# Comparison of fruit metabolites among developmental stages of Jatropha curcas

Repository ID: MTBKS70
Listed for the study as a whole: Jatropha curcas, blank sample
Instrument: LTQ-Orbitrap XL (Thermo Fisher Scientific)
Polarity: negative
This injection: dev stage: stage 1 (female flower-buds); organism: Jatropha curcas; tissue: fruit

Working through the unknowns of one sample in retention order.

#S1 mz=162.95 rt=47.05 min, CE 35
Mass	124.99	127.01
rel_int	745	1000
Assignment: Best ion formula, uncertain: C6H3Cl2O-. The selected precursor is its M+2 isotope peak.

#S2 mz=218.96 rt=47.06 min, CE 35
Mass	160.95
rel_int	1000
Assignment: [M-H]- of C8H6Cl2O3; best candidate, uncertain: 2,4-Dichlorophenoxyacetic acid, O=C(O)COc1ccc(Cl)cc1Cl.

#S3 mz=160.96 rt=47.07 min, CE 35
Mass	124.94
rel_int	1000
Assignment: Best ion formula, uncertain: C6H3Cl2O-. A better scan would help confirm this.

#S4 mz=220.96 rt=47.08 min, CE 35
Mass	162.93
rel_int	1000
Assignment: The ion is C8H5Cl2O3-. The selected precursor is its M+2 isotope peak.

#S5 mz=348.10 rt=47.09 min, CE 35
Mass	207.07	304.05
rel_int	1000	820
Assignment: [M-H]- of C16H19N3O4S; a weak lead is Ampicillin, CC1(C)SC2C(NC(=O)C(N)c3ccccc3)C(=O)N2C1C(=O)O or something close to it. A better scan would help confirm this. Confidence 0.68.
Possible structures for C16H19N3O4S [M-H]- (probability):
- 68% Ampicillin, CC1(C)SC2C(NC(=O)C(N)c3ccccc3)C(=O)N2C1C(=O)O
- 3% Penicillin T, CC1(C)SC2C(NC(=O)Cc3ccc(N)cc3)C(=O)N2C1C(=O)O
- 29% not listed

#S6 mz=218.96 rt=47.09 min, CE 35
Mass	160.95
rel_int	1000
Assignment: The ion is C8H5Cl2O3-. A better scan would help confirm this.

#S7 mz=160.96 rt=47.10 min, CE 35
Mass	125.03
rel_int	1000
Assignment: Best ion formula, uncertain: C6H3Cl2O-. A better scan would help confirm this.

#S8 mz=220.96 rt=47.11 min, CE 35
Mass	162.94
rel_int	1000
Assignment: [M-H]- of C8H6Cl2O3; best candidate, uncertain: 2,4-Dichlorophenoxyacetic acid, O=C(O)COc1ccc(Cl)cc1Cl. Class: Benzene and substituted derivatives. The selected precursor is its M+2 isotope peak. Confidence 0.61.
